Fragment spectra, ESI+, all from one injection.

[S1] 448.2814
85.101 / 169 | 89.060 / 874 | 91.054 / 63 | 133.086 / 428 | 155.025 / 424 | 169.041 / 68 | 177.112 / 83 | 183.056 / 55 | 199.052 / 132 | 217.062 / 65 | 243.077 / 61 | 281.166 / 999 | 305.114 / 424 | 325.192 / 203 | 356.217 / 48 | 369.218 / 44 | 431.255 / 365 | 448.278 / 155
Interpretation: Likely formula C23H39ClO5 ([M+NH4]+, ion C23H43ClNO5+). Observed at 5.8 min.
Peak formulas, by exact mass: 85.101 C6H13+; 91.054 C7H7+; 155.025 C8H8ClO+; 169.041 C9H10ClO+; 183.056 C10H12ClO+; 199.052 C10H12ClO2+; 217.062 C10H14ClO3+; 243.077 C12H16ClO3+; 305.114 C14H22ClO5+; 356.217 C16H35ClNO5+; 369.218 C21H34ClO3+; 431.255 C23H40ClO5+; 448.278 C23H43ClNO5+ precursor

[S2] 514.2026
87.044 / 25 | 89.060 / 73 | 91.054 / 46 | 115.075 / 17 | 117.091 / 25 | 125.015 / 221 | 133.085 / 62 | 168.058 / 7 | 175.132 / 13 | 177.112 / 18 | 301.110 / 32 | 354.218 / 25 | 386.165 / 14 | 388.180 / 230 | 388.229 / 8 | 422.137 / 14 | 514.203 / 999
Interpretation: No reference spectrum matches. No formula scored well. By mass alone: 91.054 C7H7+, 89.060 C4H9O2+, 87.044 C4H7O2+. Commonly read as 91.054 (benzyl or tropylium), 89.060 (polyethylene glycol unit), though other structures fit. Observed at 5.7 min.

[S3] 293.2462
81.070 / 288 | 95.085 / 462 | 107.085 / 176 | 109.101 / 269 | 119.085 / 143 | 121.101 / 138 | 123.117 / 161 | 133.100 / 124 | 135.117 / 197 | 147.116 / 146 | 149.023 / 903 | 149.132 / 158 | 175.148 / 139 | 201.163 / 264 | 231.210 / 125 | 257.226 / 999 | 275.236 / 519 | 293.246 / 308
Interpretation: Likely formula C19H32O2 ([M+H]+, ion C19H33O2+). Observed at 5.8 min.
Peak formulas, by exact mass: 81.070 C6H9+; 95.085 C7H11+; 107.085 C8H11+; 109.101 C8H13+; 119.085 C9H11+; 121.101 C9H13+; 123.117 C9H15+; 133.100 C10H13+; 135.117 C10H15+; 147.116 C11H15+; 149.132 C11H17+; 175.148 C13H19+; 231.210 C17H27+; 257.226 C19H29+; 275.236 C19H31O+; 293.246 C19H33O2+ precursor

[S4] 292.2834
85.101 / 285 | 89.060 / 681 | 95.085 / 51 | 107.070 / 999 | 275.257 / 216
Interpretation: [M+NH4]+ of C16H34O3; a weak lead is 2-(2-dodecoxyethoxy)ethanol, CCCCCCCCCCCCOCCOCCO or something close to it. Likely class: Organooxygen compounds. Observed at 5.9 min.
Peak formulas, by exact mass: 85.101 C6H13+; 95.085 C7H11+; 107.070 C4H11O3+; 275.257 C16H35O3+
Ranked candidates for C16H34O3 [M+NH4]+: 2-(2-dodecoxyethoxy)ethanol, CCCCCCCCCCCCOCCOCCO 0.54; 2-[2-(10-methylundecoxy)ethoxy]ethanol, CC(C)CCCCCCCCCOCCOCCO 0.04; 2-[2-(9-methylundecoxy)ethoxy]ethanol, CCC(C)CCCCCCCCOCCOCCO 0.03; none of these 0.39

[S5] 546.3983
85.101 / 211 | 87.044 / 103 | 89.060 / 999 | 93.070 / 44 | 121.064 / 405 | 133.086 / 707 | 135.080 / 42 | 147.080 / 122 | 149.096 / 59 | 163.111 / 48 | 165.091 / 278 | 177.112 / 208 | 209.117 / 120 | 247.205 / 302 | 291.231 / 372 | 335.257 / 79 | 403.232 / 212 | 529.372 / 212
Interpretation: [M+NH4]+ of C29H52O8; a weak lead is CCCCCCCCCc1ccc(OCCOCCOCCOCCOCCOCCOCCO)cc1 or something close to it. Likely class: Benzene and substituted derivatives. Observed at 5.6 min.
Peak formulas, by exact mass: 85.101 C6H13+; 87.044 C4H7O2+; 93.070 C7H9+; 121.064 C8H9O+; 135.080 C9H11O+; 147.080 C10H11O+; 149.096 C10H13O+; 163.111 C11H15O+; 165.091 C10H13O2+; 209.117 C12H17O3+; 247.205 C17H27O+; 291.231 C19H31O2+; 403.232 C20H35O8+; 529.372 C29H53O8+
Ranked candidates for C29H52O8 [M+NH4]+: CCCCCCCCCc1ccc(OCCOCCOCCOCCOCCOCCOCCO)cc1 0.22; CCCCCCC(C)(C)c1ccc(OCCOCCOCCOCCOCCOCCOCCO)cc1 0.18; none of these 0.60

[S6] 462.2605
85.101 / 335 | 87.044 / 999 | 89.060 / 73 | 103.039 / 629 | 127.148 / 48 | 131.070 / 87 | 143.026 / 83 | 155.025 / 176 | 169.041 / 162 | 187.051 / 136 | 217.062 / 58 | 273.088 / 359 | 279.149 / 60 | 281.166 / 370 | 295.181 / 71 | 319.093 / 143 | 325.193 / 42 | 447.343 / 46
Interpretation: Best ion formula, uncertain: C23H41ClNO6+. Observed at 5.8 min.
Peak formulas, by exact mass: 85.101 C6H13+; 87.044 C4H7O2+; 103.039 C4H7O3+; 127.148 C9H19+; 131.070 C6H11O3+; 143.026 C7H8ClO+; 155.025 C8H8ClO+; 169.041 C9H10ClO+; 187.051 C9H12ClO2+; 217.062 C10H14ClO3+; 273.088 C13H18ClO4+; 281.166 C17H26ClO+; 295.181 C18H28ClO+; 319.093 C14H20ClO6+; 325.193 C19H30ClO2+
Ranked candidates for C23H37ClO6 [M+NH4]+: CCCCCCC(C)(C)c1ccc(OCCOCCOCCOCC(=O)O)c(Cl)c1 (in silico) 0.11; none of these 0.89

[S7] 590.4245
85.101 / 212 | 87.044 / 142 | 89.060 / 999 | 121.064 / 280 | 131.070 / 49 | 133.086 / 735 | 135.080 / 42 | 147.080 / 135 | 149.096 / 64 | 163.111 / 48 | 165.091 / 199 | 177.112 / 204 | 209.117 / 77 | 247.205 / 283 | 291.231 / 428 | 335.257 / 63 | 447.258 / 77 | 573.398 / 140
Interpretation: [M+NH4]+ of C31H56O9; a weak lead is CCCCCCCCCc1ccc(OCCOCCOCCOCCOCCOCCOCCOCCO)cc1 or something close to it. Likely class: Phenol ethers. Observed at 5.6 min.
Peak formulas, by exact mass: 85.101 C6H13+; 87.044 C4H7O2+; 121.064 C8H9O+; 131.070 C6H11O3+; 135.080 C9H11O+; 147.080 C10H11O+; 149.096 C10H13O+; 163.111 C11H15O+; 165.091 C10H13O2+; 209.117 C12H17O3+; 247.205 C17H27O+; 291.231 C19H31O2+; 447.258 C22H39O9+; 573.398 C31H57O9+
Ranked candidates for C31H56O9 [M+NH4]+: CCCCCCCCCc1ccc(OCCOCCOCCOCCOCCOCCOCCOCCO)cc1 0.30; CCCCCCC(C)(C)c1ccc(OCCOCCOCCOCCOCCOCCOCCOCCO)cc1 0.20; none of these 0.50

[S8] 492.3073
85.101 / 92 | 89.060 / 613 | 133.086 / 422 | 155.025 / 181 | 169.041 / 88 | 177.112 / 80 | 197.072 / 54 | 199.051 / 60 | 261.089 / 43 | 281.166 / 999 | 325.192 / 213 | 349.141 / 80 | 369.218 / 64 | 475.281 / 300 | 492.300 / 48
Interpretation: Likely formula C25H43ClO6 ([M+NH4]+, ion C25H47ClNO6+). Observed at 5.9 min.
Peak formulas, by exact mass: 85.101 C6H13+; 155.025 C8H8ClO+; 169.041 C9H10ClO+; 197.072 C11H14ClO+; 199.051 C10H12ClO2+; 261.089 C12H18ClO4+; 349.141 C16H26ClO6+; 475.281 C25H44ClO6+
Ranked candidates for C25H43ClO6 [M+NH4]+: CCCCCCCCCc1ccc(OCCOCCOCCOCCOCCO)c(Cl)c1 (in silico) 0.13; CCCCCCC(C)(C)c1ccc(OCCOCCOCCOCCOCCO)c(Cl)c1 (in silico) 0.05; none of these 0.82

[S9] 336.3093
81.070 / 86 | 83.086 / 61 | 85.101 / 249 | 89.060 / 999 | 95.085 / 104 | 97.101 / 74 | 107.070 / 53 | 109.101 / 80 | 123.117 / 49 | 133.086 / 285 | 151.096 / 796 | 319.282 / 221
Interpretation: [M+NH4]+ of C18H38O4; probably Triethylene Glycol Monododecyl Ether, CCCCCCCCCCCCOCCOCCOCCO or a near isomer. Likely class: Organooxygen compounds. Observed at 5.8 min.
Peak formulas, by exact mass: 81.070 C6H9+; 83.086 C6H11+; 85.101 C6H13+; 95.085 C7H11+; 97.101 C7H13+; 107.070 C4H11O3+; 109.101 C8H13+; 123.117 C9H15+; 151.096 C6H15O4+; 319.282 C18H39O4+
Ranked candidates for C18H38O4 [M+NH4]+: Triethylene Glycol Monododecyl Ether, CCCCCCCCCCCCOCCOCCOCCO 0.71; 2-[2-[2-(10-methylundecoxy)ethoxy]ethoxy]ethanol, CC(C)CCCCCCCCCOCCOCCOCCO 0.06; 2-[2-[2-(3-methylundecoxy)ethoxy]ethoxy]ethanol, CCCCCCCCC(C)CCOCCOCCOCCO 0.05; 2-[2-[2-(9-methylundecoxy)ethoxy]ethoxy]ethanol, CCC(C)CCCCCCCCOCCOCCOCCO 0.04; 2-[2-[2-(5-methylundecoxy)ethoxy]ethoxy]ethanol, CCCCCCC(C)CCCCOCCOCCOCCO 0.03; none of these 0.11

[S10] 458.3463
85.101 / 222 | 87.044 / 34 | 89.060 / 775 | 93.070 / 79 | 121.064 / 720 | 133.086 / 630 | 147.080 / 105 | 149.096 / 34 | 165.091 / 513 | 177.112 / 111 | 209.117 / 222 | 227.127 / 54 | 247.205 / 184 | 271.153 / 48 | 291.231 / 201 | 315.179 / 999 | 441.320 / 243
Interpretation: [M+NH4]+ of C25H44O6; a weak lead is CCCCCCCCCc1ccc(OCCOCCOCCOCCOCCO)cc1 or something close to it. Likely class: Benzene and substituted derivatives. Observed at 5.6 min.
Peak formulas, by exact mass: 85.101 C6H13+; 93.070 C7H9+; 121.064 C8H9O+; 147.080 C10H11O+; 165.091 C10H13O2+; 209.117 C12H17O3+; 227.127 C12H19O4+; 247.205 C17H27O+; 271.153 C14H23O5+; 315.179 C16H27O6+; 441.320 C25H45O6+
Ranked candidates for C25H44O6 [M+NH4]+: CCCCCCC(C)(C)c1ccc(OCCOCCOCCOCCOCCO)cc1 0.28; CCCCCCCCCc1ccc(OCCOCCOCCOCCOCCO)cc1 0.14; none of these 0.58

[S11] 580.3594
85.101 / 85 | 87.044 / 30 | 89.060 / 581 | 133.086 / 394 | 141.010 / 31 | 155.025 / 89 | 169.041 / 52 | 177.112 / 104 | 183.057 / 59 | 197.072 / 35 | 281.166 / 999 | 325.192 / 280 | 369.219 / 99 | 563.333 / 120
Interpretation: Likely formula C29H51ClO8 ([M+NH4]+, ion C29H55ClNO8+). Observed at 5.8 min.
Peak formulas, by exact mass: 85.101 C6H13+; 155.025 C8H8ClO+; 169.041 C9H10ClO+; 183.057 C10H12ClO+; 281.166 C17H26ClO+; 563.333 C29H52ClO8+
Ranked candidates for C29H51ClO8 [M+NH4]+: CCCCCCCCCc1ccc(OCCOCCOCCOCCOCCOCCOCCO)c(Cl)c1 (in silico) 0.16; none of these 0.84

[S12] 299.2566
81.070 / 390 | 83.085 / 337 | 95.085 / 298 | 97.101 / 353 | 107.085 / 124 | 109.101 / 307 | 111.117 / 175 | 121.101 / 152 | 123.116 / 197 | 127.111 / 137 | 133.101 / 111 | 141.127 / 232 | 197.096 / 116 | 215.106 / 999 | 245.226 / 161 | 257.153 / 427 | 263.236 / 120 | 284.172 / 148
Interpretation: Likely formula C18H34O3 ([M+H]+, ion C18H35O3+). Observed at 5.8 min.
Peak formulas, by exact mass: 81.070 C6H9+; 83.085 C6H11+; 95.085 C7H11+; 97.101 C7H13+; 107.085 C8H11+; 109.101 C8H13+; 111.117 C8H15+; 121.101 C9H13+; 123.116 C9H15+; 127.111 C8H15O+; 133.101 C10H13+; 141.127 C9H17O+; 245.226 C18H29+; 263.236 C18H31O+

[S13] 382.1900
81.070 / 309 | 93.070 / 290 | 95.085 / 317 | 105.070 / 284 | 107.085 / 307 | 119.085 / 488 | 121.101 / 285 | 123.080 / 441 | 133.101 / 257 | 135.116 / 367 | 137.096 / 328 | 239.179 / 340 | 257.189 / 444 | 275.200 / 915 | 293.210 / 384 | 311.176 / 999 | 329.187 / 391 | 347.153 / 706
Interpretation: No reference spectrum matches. Tentative formulas, best first: C22H25FN3O2+ (95% of fragment height). Losses from the precursor: H2O + NH3 to 347.153. By mass alone: 135.116 C10H15+, 133.101 C10H13+, 121.101 C9H13+, 119.085 C9H11+, 107.085 C8H11+, 105.070 C8H9+, 95.085 C7H11+, 93.070 C7H9+, 81.070 C6H9+. Observed at 5.6 min.

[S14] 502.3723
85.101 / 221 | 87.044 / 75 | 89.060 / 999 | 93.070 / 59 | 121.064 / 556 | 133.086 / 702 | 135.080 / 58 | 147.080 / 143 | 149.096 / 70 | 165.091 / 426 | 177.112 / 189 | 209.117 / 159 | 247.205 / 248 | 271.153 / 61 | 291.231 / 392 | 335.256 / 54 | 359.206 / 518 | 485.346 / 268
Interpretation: [M+NH4]+ of C27H48O7; a weak lead is CCCCCCCCCc1ccc(OCCOCCOCCOCCOCCOCCO)cc1 or something close to it. Likely class: Benzene and substituted derivatives. Observed at 5.6 min.
Peak formulas, by exact mass: 85.101 C6H13+; 87.044 C4H7O2+; 93.070 C7H9+; 121.064 C8H9O+; 135.080 C9H11O+; 147.080 C10H11O+; 149.096 C10H13O+; 165.091 C10H13O2+; 209.117 C12H17O3+; 247.205 C17H27O+; 271.153 C14H23O5+; 359.206 C18H31O7+; 485.346 C27H49O7+
Ranked candidates for C27H48O7 [M+NH4]+: CCCCCCC(C)(C)c1ccc(OCCOCCOCCOCCOCCOCCO)cc1 0.21; CCCCCCCCCc1ccc(OCCOCCOCCOCCOCCOCCO)cc1 0.14; none of these 0.65

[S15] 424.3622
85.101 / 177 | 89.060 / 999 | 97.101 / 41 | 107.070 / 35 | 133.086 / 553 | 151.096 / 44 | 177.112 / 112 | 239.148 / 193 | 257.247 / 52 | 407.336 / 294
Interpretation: [M+NH4]+ of C22H46O6; probably Laureth-5, CCCCCCCCCCCCOCCOCCOCCOCCOCCO or a near isomer. Likely class: Organooxygen compounds. Observed at 5.8 min.
Peak formulas, by exact mass: 85.101 C6H13+; 97.101 C7H13+; 151.096 C6H15O4+; 239.148 C10H23O6+; 407.336 C22H47O6+
Ranked candidates for C22H46O6 [M+NH4]+: Laureth-5, CCCCCCCCCCCCOCCOCCOCCOCCOCCO 0.82; none of these 0.18

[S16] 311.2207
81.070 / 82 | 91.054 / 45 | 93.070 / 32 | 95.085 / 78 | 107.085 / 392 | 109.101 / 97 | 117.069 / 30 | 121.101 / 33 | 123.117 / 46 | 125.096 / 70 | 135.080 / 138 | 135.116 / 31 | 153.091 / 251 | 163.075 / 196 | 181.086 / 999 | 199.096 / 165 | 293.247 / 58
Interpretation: Likely formula C18H30O4 ([M+H]+, ion C18H31O4+). Observed at 5.8 min.
Peak formulas, by exact mass: 81.070 C6H9+; 91.054 C7H7+; 95.085 C7H11+; 107.085 C8H11+; 109.101 C8H13+; 123.117 C9H15+; 125.096 C8H13O+; 135.080 C9H11O+; 153.091 C9H13O2+; 163.075 C10H11O2+; 181.086 C10H13O3+; 199.096 C10H15O4+
Ranked candidates for C18H30O4 [M+H]+: CC(C)COC(=O)C1=C(C(=O)OCC(C)C)C(C)CCC1C 0.09; CC(C(=O)OCC(C)C)=C(C(=O)OCC(C)C)C1CCCC1 0.07; dibutyl 3,6-dimethylcyclohexene-1,2-dicarboxylate, CCCCOC(=O)C1=C(C(=O)OCCCC)C(C)CCC1C 0.06; CC1=CCC(C(=O)OCC(C)C)C(C(=O)OCC(C)C)C1C 0.05; CC1=CC(C)C(C(=O)OCC(C)C)C(C(=O)OCC(C)C)C1 0.04; none of these 0.69

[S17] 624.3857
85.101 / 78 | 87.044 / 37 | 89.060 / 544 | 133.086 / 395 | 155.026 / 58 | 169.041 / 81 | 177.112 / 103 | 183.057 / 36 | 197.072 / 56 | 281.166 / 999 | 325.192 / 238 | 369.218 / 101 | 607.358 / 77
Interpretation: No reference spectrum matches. Tentative formulas, best first: C30H59NO10P+ (95% of fragment height). Assuming C30H59NO10P+: main product ions: 607.358 C30H56O10P+, 325.192 C18H30O3P+, 177.112 C8H17O4+, 133.086 C6H13O3+, 89.060 C4H9O2+, 85.101 C6H13+. Observed at 5.8 min.

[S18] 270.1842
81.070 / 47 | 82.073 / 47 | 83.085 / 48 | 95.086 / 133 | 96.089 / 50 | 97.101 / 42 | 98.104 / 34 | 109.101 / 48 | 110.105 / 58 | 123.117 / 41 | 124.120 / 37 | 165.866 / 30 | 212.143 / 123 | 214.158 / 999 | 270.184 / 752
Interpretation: Likely formula C18H23NO ([M+H]+, ion C18H24NO+). Likely class: Indoles and derivatives. Observed at 5.6 min.
Peak formulas, by exact mass: 81.070 C6H9+; 83.085 C6H11+; 95.086 C7H11+; 97.101 C7H13+; 109.101 C8H13+; 123.117 C9H15+; 212.143 C15H18N+; 214.158 C15H20N+; 270.184 C18H24NO+ precursor

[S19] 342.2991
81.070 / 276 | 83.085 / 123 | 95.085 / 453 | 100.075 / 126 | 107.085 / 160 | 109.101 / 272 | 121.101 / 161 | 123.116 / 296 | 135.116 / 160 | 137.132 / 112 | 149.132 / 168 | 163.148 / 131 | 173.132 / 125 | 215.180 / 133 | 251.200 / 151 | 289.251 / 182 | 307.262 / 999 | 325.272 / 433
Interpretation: Tentatively the lipid FA 20:2;O (C20H36O3, [M+NH4]+). Observed at 5.7 min.
Peak formulas, by exact mass: 81.070 C6H9+; 83.085 C6H11+; 95.085 C7H11+; 107.085 C8H11+; 109.101 C8H13+; 121.101 C9H13+; 123.116 C9H15+; 135.116 C10H15+; 137.132 C10H17+; 149.132 C11H17+; 163.148 C12H19+; 173.132 C13H17+; 289.251 C20H33O+; 307.262 C20H35O2+; 325.272 C20H37O3+

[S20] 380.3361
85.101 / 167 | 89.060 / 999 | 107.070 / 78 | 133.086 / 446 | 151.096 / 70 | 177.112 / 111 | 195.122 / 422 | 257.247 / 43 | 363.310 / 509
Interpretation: [M+NH4]+ of C20H42O5; probably 3,6,9,12-Tetraoxatetracosan-1-ol, CCCCCCCCCCCCOCCOCCOCCOCCO or a near isomer. Likely class: Organooxygen compounds. Observed at 5.8 min.
Peak formulas, by exact mass: 85.101 C6H13+; 107.070 C4H11O3+; 151.096 C6H15O4+; 195.122 C8H19O5+; 363.310 C20H43O5+
Ranked candidates for C20H42O5 [M+NH4]+: 3,6,9,12-Tetraoxatetracosan-1-ol, CCCCCCCCCCCCOCCOCCOCCOCCO 0.83; 2-[2-[2-[2-(3-methylundecoxy)ethoxy]ethoxy]ethoxy]ethanol, CCCCCCCCC(C)CCOCCOCCOCCOCCO 0.06; none of these 0.11

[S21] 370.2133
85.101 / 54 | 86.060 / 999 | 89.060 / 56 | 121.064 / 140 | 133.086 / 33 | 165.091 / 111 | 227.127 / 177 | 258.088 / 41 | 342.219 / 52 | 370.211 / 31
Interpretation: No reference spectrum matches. Tentative formulas, best first: C19H33NO4P+ (100% of fragment height). By mass alone: 89.060 C4H9O2+, 86.060 C4H8NO+, 85.101 C6H13+. Observed at 5.6 min.

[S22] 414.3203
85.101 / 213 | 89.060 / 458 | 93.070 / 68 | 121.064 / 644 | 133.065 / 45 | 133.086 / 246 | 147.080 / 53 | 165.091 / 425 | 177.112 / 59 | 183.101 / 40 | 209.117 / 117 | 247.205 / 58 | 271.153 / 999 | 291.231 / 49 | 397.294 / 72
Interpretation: Likely formula C23H40O5 ([M+NH4]+, ion C23H44NO5+). Observed at 5.6 min.
Peak formulas, by exact mass: 85.101 C6H13+; 93.070 C7H9+; 121.064 C8H9O+; 133.065 C9H9O+; 147.080 C10H11O+; 165.091 C10H13O2+; 209.117 C12H17O3+; 271.153 C14H23O5+; 397.294 C23H41O5+
Ranked candidates for C23H40O5 [M+NH4]+: CCCCCCC(C)(C)c1ccc(OCCOCCOCCOCCO)cc1 0.30; none of these 0.70

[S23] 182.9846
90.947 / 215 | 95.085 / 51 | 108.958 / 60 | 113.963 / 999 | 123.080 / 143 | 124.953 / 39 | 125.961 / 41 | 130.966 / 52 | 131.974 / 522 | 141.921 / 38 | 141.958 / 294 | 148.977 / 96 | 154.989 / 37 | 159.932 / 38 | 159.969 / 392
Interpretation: Reads as inorganic or metal-containing ion. Observed at 5.7 min.

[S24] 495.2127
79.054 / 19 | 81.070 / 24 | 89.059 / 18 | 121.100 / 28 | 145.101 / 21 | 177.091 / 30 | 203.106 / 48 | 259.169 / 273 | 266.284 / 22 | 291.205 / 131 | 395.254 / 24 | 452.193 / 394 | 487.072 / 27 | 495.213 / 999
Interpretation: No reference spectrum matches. No formula scored well. By mass alone: 145.101 C11H13+, 81.070 C6H9+. Observed at 5.6 min.

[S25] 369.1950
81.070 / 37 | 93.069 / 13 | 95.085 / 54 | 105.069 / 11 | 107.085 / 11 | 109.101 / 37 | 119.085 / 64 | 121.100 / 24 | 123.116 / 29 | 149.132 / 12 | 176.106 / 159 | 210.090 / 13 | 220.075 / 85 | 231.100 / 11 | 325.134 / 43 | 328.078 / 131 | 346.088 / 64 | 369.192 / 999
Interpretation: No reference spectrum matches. No formula scored well. By mass alone: 149.132 C11H17+, 123.116 C9H15+, 121.100 C9H13+, 119.085 C9H11+, 109.101 C8H13+, 107.085 C8H11+, 105.069 C8H9+, 95.085 C7H11+, 93.069 C7H9+, 81.070 C6H9+. Observed at 5.7 min.

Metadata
Sample origin: Homo sapiens
Instrument: Q Exactive
Preparation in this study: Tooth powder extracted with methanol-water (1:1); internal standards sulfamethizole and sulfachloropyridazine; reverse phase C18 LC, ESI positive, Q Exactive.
Run details: material: tooth powder; method: C18 reverse phase, ESI positive, Q Exactive; clinical group: no disease reported; extract: methanol-water (1:1)
Project: phase2 1000 teeth
MassIVE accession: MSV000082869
